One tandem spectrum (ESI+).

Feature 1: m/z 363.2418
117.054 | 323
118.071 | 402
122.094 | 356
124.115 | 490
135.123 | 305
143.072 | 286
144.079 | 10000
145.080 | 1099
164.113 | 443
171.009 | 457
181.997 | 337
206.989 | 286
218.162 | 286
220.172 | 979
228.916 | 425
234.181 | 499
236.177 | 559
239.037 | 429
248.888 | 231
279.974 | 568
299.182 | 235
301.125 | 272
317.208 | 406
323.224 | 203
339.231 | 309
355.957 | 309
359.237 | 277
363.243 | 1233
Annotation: Tentative formulas, best first: C16H35N4O3S+ 0.11. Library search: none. RT 314 s.

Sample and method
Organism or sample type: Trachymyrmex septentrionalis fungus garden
MS platform: maXis
Preparation in this study: Fungus garden extracted with DCM:MeOH 2:1; UPLC on Kinetex 1.7 um C18 column (50x2.1 mm) with maXis Q-TOF (Bruker) ESI MS/MS.
Sample metadata: material: fungus garden; method: C18 UHPLC, maXis Q-TOF ESI; extract: DCM:MeOH 2:1
Project: 20180213 NSF FGA metadata MassIVE
